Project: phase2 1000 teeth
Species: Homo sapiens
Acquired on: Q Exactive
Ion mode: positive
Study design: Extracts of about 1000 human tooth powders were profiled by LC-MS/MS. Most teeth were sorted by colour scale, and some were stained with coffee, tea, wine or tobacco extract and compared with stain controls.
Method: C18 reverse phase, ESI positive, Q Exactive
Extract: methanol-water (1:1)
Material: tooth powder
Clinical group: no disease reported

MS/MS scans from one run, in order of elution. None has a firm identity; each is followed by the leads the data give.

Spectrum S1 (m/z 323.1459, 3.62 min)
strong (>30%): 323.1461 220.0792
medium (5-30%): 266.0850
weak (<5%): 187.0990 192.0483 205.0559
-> The ion is C15H24NaO6+. Another ion of the same compound would help confirm this.

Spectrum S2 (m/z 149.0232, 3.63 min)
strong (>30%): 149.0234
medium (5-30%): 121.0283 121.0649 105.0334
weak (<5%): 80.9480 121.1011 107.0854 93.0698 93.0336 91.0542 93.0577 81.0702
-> The ion is C8H5O3+. A better scan would help confirm this. Estimated probability 0.98.
Peak assignments: m/z 93.0336 C6H5O+; m/z 105.0334 C7H5O+; m/z 121.0283 C7H5O2+; m/z 149.0234 C8H5O3+ precursor

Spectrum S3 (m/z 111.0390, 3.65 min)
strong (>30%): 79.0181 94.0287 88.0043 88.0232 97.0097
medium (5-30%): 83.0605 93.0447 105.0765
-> Formula: undetermined. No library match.

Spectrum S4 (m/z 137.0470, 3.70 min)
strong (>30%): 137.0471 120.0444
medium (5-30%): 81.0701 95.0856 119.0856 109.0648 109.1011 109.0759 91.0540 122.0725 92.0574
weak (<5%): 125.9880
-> Fragments with one fitting formula: 91.0540 C7H7+. Formula: undetermined. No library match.

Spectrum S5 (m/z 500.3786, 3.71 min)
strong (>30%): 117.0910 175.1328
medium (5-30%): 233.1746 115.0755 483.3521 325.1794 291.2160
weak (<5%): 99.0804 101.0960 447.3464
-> [M+NH4]+ of C24H50O9, probably PPG (8), CC(O)COC(C)COC(C)COC(C)COC(C)COC(C)COC(C)COC(C)CO. Likely class: Organooxygen compounds. Estimated probability 0.77.
Peak assignments: m/z 99.0804 C6H11O+; m/z 101.0960 C6H13O+; m/z 115.0755 C6H11O2+; m/z 117.0910 C6H13O2+; m/z 175.1328 C9H19O3+; m/z 233.1746 C12H25O4+; m/z 483.3521 C24H51O9+
Structure candidates for C24H50O9 [M+NH4]+, most likely first: PPG (8), CC(O)COC(C)COC(C)COC(C)COC(C)COC(C)COC(C)COC(C)CO 77%; OCCCOCCCOCCCOCCCOCCCOCCCOCCCOCCCO 5%; CC(O)COC(C)COC(C)COC(C)COCC(C)OCC(C)OCC(C)OCC(C)O 4%; none of these 14%

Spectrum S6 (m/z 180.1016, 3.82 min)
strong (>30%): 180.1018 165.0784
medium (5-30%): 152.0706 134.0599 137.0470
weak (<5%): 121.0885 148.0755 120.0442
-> [M+H]+ of C10H13NO2; best candidate, uncertain: ethyl 4-(methylamino)benzoate, CCOC(=O)c1ccc(NC)cc1. Likely class: Benzene and substituted derivatives. Estimated probability 0.62.
Peak assignments: m/z 134.0599 C8H8NO+; m/z 137.0470 C7H7NO2+•; m/z 152.0706 C8H10NO2+; m/z 165.0784 C9H11NO2+•; m/z 180.1018 C10H14NO2+ precursor
Structure candidates for C10H13NO2 [M+H]+, most likely first: ethyl 4-(methylamino)benzoate, CCOC(=O)c1ccc(NC)cc1 62%; methyl 4-(dimethylamino)benzoate, COC(=O)c1ccc(N(C)C)cc1 4%; none of these 34%

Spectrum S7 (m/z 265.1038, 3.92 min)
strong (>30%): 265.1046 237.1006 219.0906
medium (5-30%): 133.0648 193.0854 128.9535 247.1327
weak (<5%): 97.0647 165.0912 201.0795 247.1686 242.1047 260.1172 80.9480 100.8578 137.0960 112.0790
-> Ion formula probably C12H18NaO5+. Another ion of the same compound would help confirm this.

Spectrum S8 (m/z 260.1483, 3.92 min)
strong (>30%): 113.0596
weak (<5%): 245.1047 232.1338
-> Ion formula probably C12H22NO5+. Estimated probability 0.81.
Peak assignments: m/z 113.0596 C6H9O2+
Structure candidates for C12H18O5 [M+NH4]+, most likely first: C=C(C)C(=O)OCCOCCOC(=O)C(=C)C 14%; none of these 86%

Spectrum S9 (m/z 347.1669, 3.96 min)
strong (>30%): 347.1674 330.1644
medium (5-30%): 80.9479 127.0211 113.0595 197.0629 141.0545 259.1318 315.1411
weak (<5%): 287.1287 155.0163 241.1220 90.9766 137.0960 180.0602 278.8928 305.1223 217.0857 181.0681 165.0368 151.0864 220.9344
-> Mass differences fit CH4O to 315.1411. Ranked ion formulas (unconfirmed): C20H27O3S+ 0.20. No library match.

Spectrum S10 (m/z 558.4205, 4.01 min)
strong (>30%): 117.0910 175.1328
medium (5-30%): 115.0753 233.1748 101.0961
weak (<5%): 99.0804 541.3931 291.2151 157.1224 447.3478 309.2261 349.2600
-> [M+NH4]+ of C27H56O10; best candidate, uncertain: PPG (9), CC(O)COC(C)COC(C)COC(C)COC(C)COC(C)COC(C)COC(C)COC(C)CO. Estimated probability 0.67.
Peak assignments: m/z 99.0804 C6H11O+; m/z 101.0961 C6H13O+; m/z 115.0753 C6H11O2+; m/z 117.0910 C6H13O2+; m/z 175.1328 C9H19O3+; m/z 233.1748 C12H25O4+; m/z 291.2151 C15H31O5+; m/z 541.3931 C27H57O10+
Structure candidates for C27H56O10 [M+NH4]+, most likely first: PPG (9), CC(O)COC(C)COC(C)COC(C)COC(C)COC(C)COC(C)COC(C)COC(C)CO 67%; none of these 33%

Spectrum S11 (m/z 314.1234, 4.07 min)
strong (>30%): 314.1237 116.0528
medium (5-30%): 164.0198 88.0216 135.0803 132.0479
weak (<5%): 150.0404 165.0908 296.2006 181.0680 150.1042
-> Ranked ion formulas (unconfirmed): C15H24NO2S2+ 0.68. The first would be C15H23NO2S2 as [M+H]+. Assuming C15H24NO2S2+: fragment formulas: 181.0680 C10H13OS+, 165.0908 C10H13O2+, 164.0198 C5H10NOS2+, 150.0404 C5H12NS2+, 135.0803 C9H11O+, 132.0479 C5H10NOS+, 116.0528 C5H10NS+, 88.0216 C3H6NS+. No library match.

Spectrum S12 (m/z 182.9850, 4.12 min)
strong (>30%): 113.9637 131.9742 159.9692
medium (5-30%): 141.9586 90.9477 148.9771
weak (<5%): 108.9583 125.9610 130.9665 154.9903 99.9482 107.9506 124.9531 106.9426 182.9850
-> Likely iron adduct ion: FeC5H7N2O2+. Estimated probability 0.91.

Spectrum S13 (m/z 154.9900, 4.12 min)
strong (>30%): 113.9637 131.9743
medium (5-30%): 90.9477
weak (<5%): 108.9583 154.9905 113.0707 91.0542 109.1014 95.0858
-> Likely inorganic or metal-containing ion. Estimated probability 0.80.

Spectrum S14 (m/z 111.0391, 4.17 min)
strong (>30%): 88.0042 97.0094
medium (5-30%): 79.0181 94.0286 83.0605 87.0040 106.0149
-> Formula: undetermined. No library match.

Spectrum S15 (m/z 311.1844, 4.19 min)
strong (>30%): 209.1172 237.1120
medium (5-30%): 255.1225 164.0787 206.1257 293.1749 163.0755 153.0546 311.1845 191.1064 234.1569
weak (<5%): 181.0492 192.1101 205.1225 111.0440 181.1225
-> Ion C17H27O5+, likely [M+H]+ of C17H26O5; structure open. Estimated probability 0.82.
Peak assignments: m/z 153.0546 C8H9O3+; m/z 163.0755 C10H11O2+; m/z 181.0492 C9H9O4+; m/z 191.1064 C12H15O2+; m/z 209.1172 C12H17O3+; m/z 237.1120 C13H17O4+; m/z 255.1225 C13H19O5+; m/z 293.1749 C17H25O4+; m/z 311.1845 C17H27O5+ precursor

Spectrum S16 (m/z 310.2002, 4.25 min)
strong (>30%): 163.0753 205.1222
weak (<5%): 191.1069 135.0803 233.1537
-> Ion formula probably C17H28NO4+. Another ion of the same compound would help confirm this. Estimated probability 0.74.
Peak assignments: m/z 163.0753 C10H11O2+; m/z 205.1222 C13H17O2+
